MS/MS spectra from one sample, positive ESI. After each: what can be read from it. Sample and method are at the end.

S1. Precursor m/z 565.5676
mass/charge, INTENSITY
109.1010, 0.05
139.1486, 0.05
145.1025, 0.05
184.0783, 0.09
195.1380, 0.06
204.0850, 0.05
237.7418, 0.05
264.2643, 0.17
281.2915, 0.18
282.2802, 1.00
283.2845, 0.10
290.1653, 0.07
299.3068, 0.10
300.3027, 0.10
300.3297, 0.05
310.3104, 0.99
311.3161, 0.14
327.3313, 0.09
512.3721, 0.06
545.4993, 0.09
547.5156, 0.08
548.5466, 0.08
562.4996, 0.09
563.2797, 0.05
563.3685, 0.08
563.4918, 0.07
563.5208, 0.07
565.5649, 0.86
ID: Ion formula probably C36H73N2O2+. Observed at 747 s.

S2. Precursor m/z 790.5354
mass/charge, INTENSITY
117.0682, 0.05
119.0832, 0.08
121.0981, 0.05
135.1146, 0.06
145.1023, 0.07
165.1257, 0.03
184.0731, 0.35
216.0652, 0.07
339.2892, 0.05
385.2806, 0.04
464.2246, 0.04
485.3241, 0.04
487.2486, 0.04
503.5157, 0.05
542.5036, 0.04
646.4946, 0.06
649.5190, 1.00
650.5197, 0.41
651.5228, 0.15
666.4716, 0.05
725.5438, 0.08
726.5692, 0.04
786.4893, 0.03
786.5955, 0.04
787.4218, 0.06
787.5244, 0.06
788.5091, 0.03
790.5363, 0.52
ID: Ion formula probably C45H77NO8P+. Likely class: Glycerophospholipids. Estimated probability 0.74. Observed at 779 s.
Peak formulas, by exact mass: 184.0731 = C5H15NO4P+; 216.0652 = C12H10NO3+; 339.2892 = C21H39O3+; 503.5157 = C35H67O+; 646.4946 = C39H69NO4P+; 649.5190 = C43H69O4+; 790.5363 = precursor

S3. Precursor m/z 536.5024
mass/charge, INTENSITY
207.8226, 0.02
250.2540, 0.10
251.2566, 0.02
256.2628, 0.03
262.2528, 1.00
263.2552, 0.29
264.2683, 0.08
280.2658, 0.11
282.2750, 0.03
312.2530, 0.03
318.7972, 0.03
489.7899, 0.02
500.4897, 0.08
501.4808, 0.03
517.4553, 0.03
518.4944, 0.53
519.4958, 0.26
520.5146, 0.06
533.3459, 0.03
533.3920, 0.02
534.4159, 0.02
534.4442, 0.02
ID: The ion is C34H66NO3+. This scan alone may not settle the call. Observed at 792 s.

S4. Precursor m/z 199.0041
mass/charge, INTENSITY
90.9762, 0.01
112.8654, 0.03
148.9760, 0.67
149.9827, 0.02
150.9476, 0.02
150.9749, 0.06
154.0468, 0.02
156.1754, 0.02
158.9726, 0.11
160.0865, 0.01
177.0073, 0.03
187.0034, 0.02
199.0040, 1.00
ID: Reads as inorganic or metal-containing ion. Estimated probability 0.80. Observed at 878 s.

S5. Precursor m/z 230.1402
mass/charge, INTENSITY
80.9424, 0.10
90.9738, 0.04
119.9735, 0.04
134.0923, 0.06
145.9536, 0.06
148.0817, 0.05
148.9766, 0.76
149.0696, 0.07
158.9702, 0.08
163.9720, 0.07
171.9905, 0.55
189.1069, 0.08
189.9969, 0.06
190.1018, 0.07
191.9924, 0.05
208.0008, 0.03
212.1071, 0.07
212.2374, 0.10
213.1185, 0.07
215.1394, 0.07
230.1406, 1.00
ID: Ion formula probably C12H16N5+. Another ion of the same compound would help confirm this. Observed at 880 s.

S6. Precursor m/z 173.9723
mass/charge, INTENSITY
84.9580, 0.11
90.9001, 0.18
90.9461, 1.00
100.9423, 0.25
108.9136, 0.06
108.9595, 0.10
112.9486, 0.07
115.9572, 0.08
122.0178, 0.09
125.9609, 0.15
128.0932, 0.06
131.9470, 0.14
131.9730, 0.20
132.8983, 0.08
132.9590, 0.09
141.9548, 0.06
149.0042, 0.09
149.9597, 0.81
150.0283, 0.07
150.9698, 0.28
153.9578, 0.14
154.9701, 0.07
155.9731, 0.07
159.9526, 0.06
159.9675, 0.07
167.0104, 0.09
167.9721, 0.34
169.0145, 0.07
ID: Reads as inorganic or metal-containing ion. Estimated probability 0.65. Observed at 898 s.

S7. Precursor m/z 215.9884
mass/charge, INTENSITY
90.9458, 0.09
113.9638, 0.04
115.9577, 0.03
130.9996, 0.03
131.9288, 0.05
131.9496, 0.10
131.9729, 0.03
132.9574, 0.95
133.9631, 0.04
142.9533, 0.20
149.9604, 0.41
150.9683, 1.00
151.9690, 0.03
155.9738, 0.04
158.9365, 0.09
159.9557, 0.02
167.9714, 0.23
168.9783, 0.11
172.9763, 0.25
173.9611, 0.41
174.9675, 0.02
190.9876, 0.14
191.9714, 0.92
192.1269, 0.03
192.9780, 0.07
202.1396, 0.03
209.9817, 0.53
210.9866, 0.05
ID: Reads as inorganic or metal-containing ion. Estimated probability 0.80. Observed at 900 s.

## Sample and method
Organism or sample type: Mus musculus
Mass spectrometer: maXis
Genotype: Iga knockout
Method: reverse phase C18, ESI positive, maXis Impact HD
Time: 6 months
Strain: C57Bl/6
Antibiotics: none
Health: NASH, obesity, no IgA
Material: feces
Extract: ethanol-water (9:1)
Treatment: high-fat diet
Project: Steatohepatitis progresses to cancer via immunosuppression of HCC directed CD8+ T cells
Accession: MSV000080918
